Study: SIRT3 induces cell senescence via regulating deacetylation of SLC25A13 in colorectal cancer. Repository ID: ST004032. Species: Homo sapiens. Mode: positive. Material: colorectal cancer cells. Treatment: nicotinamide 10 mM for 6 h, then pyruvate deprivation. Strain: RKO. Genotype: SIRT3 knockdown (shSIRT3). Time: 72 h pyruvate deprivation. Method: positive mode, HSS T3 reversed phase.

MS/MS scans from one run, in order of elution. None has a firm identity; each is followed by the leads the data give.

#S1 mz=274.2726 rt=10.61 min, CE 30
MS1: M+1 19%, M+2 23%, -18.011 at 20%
strong (>30%): 274.2728 [precursor]
weak (<5%): 256.2621 228.1773 88.0759 [C4H10NO+] 106.0862 [C4H12NO2+] 90.0374 187.1510 57.0705 [C4H9+] 156.1738 [C10H22N+] 70.0656 [C4H8N+] 83.0861 [C6H11+] 102.0912 [C5H12NO+] 71.0859 [C5H11+] 56.0500 [C3H6N+] 73.0108 95.0857 [C7H11+] 256.1711 229.1800 81.0700 [C6H9+] 85.0285 61.0111
Result: The ion is C16H36NO2+.

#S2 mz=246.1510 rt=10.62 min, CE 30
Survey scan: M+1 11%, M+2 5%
strong (>30%): 246.1510 [precursor] 229.1246 [C12H21O2S+ (loss of NH3)] 142.1584 [C9H20N+]
medium (5-30%): 200.1459 [C11H22NS+ (loss of CH2O2)] 81.0702 [C6H9+] 87.0265 [C4H7S+] 69.0703 [C5H9+] 67.0547 [C5H7+] 76.0220 [C2H6NS+] 83.0857 [C6H11+] 86.9901 [C3H3OS+] 101.0420 [C5H9S+] 230.1279 123.1164 [C9H15+] 105.0005 [C3H5O2S+] 58.9956 [C2H3S+] 116.0528 [C5H10NS+]
weak (<5%): 157.1038 [C9H17S+ (loss of C3H7NO2)] 55.0549 [C4H7+] 57.0705 [C4H9+ (*CCCC)] 143.1618 55.0183 [C3H3O+] 88.0393 [C3H6NO2+] 201.1488 97.1011 [C7H13+] 88.0215 [C3H6NS+] 183.1195 69.0824
Result: Likely 2-octyl-1,3-thiazolidine-4-carboxylic acid, CCCCCCCCC1NC(C(=O)O)CS1 (C12H23NO2S, [M+H]+).
Chance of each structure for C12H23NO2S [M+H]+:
  2-octyl-1,3-thiazolidine-4-carboxylic acid, CCCCCCCCC1NC(C(=O)O)CS1: 70%
  none of these: 30%

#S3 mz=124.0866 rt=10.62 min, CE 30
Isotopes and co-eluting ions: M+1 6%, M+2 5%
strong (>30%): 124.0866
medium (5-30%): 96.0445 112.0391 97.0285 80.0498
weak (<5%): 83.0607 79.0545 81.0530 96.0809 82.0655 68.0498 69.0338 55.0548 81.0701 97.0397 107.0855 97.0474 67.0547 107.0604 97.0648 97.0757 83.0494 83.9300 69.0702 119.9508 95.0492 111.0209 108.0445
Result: Ion formula probably C6H10N3+.

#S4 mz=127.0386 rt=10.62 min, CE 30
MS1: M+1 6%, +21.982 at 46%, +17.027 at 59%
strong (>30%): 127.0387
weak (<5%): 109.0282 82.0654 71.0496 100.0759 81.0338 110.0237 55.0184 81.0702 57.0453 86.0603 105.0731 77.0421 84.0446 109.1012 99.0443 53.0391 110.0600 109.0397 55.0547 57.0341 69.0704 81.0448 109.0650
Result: The ion is C6H7O3+.

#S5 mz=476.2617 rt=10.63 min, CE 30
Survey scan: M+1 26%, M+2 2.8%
strong (>30%): 119.0853 [C9H11+] 135.0800 [C9H11O+]
medium (5-30%): 431.2043 [C24H31O7+ (loss of C2H7N)] 151.0748 [C9H11O2+] 107.0855 [C8H11+] 129.0543 [C6H9O3+] 133.0643 [C9H9O+] 279.1209 69.0340 [C4H5O+] 147.0646 [C6H11O4+] 120.0884 86.0966
weak (<5%): 136.0829 281.1367 335.2556 111.0438 [C6H7O2+] 297.1325 117.0697 251.1423 413.1937 184.0726 68.9295 83.0495 81.0339 105.0697 85.0288 432.2072
Result: Ion formula probably C26H38NO7+.

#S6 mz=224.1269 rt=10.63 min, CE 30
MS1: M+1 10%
strong (>30%): 224.1270 [precursor] 165.0539 [C9H9O3+ (loss of C3H9N)]
medium (5-30%): 200.9714 93.0700 [C7H9+] 155.9740 121.0645 [C8H9O+] 177.9556 58.0657 [C3H8N+] 156.9827 79.0546 [C6H7+] 60.0813 [C3H10N+] 207.0757
weak (<5%): 174.9921 201.9723 166.0571 153.9582 137.9635 81.0700 [C6H9+] 178.9564 178.9898 159.9451 119.0487 [C8H7O+] 132.9582 95.0855 [C7H11+] 208.1683 91.0544 [C7H7+] 109.1009 114.9481
Result: Ion formula probably C12H18NO3+.

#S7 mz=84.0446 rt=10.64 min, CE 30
strong (>30%): 84.0447 [precursor]
medium (5-30%): 56.0501 [C3H6N+ (loss of CO)] 53.0028 [C3HO+ (loss of CH5N)]
weak (<5%): 67.0547 57.0341 [C3H5O+ (loss of HCN)] 53.9981 57.0535 57.0705 65.0391
Result: C4H6NO+; most likely C4H5NO as [M+H]+. No structure assigned. The spectrum may be mixed.

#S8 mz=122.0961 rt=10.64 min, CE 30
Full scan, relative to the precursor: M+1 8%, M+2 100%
strong (>30%): 122.0962 [precursor]
medium (5-30%): 80.0498 [C5H6N+ (loss of C3H6)]
weak (<5%): 95.0492 96.0445 79.0546 [C6H7+ (loss of C2H5N)] 81.0702 [C6H9+ (loss of C2H3N)] 105.0334 107.0726 [C7H9N+•] 106.0290 67.0546 [C5H7+ (loss of C3H5N)] 94.0652 [C6H8N+ (loss of C2H4)] 95.0856 [C7H11+ (loss of HCN)]
Result: C8H12N+; most likely C8H11N as [M+H]+. No structure assigned.
